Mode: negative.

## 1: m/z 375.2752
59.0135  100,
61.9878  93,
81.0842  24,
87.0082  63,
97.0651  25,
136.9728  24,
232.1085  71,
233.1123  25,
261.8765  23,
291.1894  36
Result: Ion formula probably C20H39O6-. The spectrum may be mixed. Retention 1.2 min. Collision energy 35.

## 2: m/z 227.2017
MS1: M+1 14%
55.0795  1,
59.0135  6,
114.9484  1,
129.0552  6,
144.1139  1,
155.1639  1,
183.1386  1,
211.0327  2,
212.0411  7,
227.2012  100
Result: Ion formula C14H27O2-; adduct and structure open. Possibly formed in the source. Retention 1.2 min. Collision energy 35.

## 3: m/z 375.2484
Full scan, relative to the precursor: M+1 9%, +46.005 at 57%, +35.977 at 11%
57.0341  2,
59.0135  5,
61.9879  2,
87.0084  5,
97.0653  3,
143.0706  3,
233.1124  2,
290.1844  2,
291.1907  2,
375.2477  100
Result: Ion formula probably C21H32N3O3-. The selected precursor is its M+1 isotope peak. (p = 0.88). Retention 1.3 min. Collision energy 35.

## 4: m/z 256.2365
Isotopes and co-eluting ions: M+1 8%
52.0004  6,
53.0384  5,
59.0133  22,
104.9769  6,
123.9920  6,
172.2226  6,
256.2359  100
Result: Ion formula C16H31O2-; adduct and structure open. The selected precursor is its M+1 isotope peak. Retention 1.3 min. Collision energy 35.

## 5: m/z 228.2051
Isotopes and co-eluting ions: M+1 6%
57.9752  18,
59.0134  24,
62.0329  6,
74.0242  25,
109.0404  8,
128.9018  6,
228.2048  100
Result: Ion formula C14H27O2-; adduct and structure open. The selected precursor is its M+1 isotope peak. Retention 1.3 min. Collision energy 35.

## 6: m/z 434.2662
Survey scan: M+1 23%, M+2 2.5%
59.0135  5 = C2H3O2-,
374.2442  100 = C21H32N3O3-,
375.2475  11
Result: C23H36N3O5-; most likely C21H33N3O3 as [M+CH3COO]-. No structure assigned. Likely class: Benzene and substituted derivatives. (p = 0.78). Retention 1.3 min. Collision energy 35.
Possible structures for C21H33N3O3 [M+CH3COO]- (probability): 0.31 CC(C)(C)C(=O)Nc1cc(NC(=O)C(C)(C)C)cc(NC(=O)C(C)(C)C)c1 | 0.04 N-[3,5-bis(3-methylbutanoylamino)phenyl]-3-methylbutanamide, CC(C)CC(=O)Nc1cc(NC(=O)CC(C)C)cc(NC(=O)CC(C)C)c1 | 0.65 not listed

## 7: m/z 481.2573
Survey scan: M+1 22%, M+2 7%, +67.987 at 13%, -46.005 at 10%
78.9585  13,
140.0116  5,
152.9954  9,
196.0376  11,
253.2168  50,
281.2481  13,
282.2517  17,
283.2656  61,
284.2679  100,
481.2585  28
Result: Ion formula C22H42O9P-; adduct and structure open. Retention 1.3 min. Collision energy 35.

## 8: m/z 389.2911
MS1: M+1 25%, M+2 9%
59.0135  100 = C2H3O2-,
61.9879  1
Result: Ion formula probably C21H41O6-. (p = 0.82). Retention 1.3 min. Collision energy 35.

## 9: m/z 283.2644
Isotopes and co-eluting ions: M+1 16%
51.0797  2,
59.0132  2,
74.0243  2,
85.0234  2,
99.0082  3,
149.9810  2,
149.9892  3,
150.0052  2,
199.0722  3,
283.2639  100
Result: Ion formula probably C18H35O2-. Retention 1.3 min. Collision energy 35.

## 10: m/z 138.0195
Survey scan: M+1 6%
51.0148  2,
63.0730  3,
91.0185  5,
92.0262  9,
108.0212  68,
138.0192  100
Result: C6H4NO3-; most likely C6H5NO3 as [M-H]-. No structure assigned. Retention 1.3 min. Collision energy 35.

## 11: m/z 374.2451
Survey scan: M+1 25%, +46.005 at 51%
59.0134  1 = C2H3O2-,
83.0722  1,
84.9691  1,
222.2045  1,
232.1088  4 = C12H14N3O2-,
258.8142  1,
289.1787  1 = C16H23N3O2-•,
290.1869  2 = C16H24N3O2-,
364.0704  1,
374.2442  100 = C21H32N3O3- precursor
Result: Ion formula probably C21H32N3O3-. (p = 0.71). Retention 1.3 min. Collision energy 35.
Possible structures for C21H33N3O3 [M-H]- (probability): 0.31 CC(C)(C)C(=O)Nc1cc(NC(=O)C(C)(C)C)cc(NC(=O)C(C)(C)C)c1 | 0.05 CC(C)(C)C(=O)Nc1ccc(NC(=O)C(C)(C)C)c(NC(=O)C(C)(C)C)c1 | 0.03 N-[3,5-bis(2-methylbutanoylamino)phenyl]-2-methylbutanamide, CCC(C)C(=O)Nc1cc(NC(=O)C(C)CC)cc(NC(=O)C(C)CC)c1 | 0.61 not listed

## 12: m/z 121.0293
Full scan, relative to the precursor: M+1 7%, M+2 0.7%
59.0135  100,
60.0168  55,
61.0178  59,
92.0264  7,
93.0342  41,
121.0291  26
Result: C7H5O2-; most likely C7H6O2 as [M-H]-. No structure assigned. Retention 1.4 min. Collision energy 35.

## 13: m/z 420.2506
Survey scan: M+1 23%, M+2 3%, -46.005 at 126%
59.0133  2,
80.9165  3,
374.2443  100 = C21H32N3O3-,
375.2478  11
Result: Ion formula probably C22H34N3O5-. This ion alone may not settle the call. (p = 0.85). Retention 1.4 min. Collision energy 35.

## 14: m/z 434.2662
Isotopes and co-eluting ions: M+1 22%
59.0135  5 = C2H3O2-,
290.1871  1,
374.2443  100 = C21H32N3O3-,
375.2475  10
Result: C23H36N3O5-; most likely C21H33N3O3 as [M+CH3COO]-. No structure assigned. Likely class: Benzene and substituted derivatives. (p = 0.78). Retention 1.4 min. Collision energy 35.
Possible structures for C21H33N3O3 [M+CH3COO]- (probability): 0.31 CC(C)(C)C(=O)Nc1cc(NC(=O)C(C)(C)C)cc(NC(=O)C(C)(C)C)c1 | 0.04 N-[3,5-bis(3-methylbutanoylamino)phenyl]-3-methylbutanamide, CC(C)CC(=O)Nc1cc(NC(=O)CC(C)C)cc(NC(=O)CC(C)C)c1 | 0.65 not listed

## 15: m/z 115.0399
71.0135  100 = C3H3O2-,
75.0100  16,
92.1051  15,
97.9309  23,
111.8951  14
Result: Ion formula probably C5H7O3-. A better scan would help confirm this. (p = 0.81) The spectrum may be mixed. Retention 1.4 min. Collision energy 35.

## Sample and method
Species: Vibrio cholerae
MS platform: Thermo Fusion Orbitrap
Study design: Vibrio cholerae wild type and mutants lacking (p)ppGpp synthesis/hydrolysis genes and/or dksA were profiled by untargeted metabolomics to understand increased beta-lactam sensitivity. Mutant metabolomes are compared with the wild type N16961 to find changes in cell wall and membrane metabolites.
Sample metadata: material: bacterial cells; strain: N16961 background; genotype: wild type; method: hilic neg; sample source: Bacterial origin
Data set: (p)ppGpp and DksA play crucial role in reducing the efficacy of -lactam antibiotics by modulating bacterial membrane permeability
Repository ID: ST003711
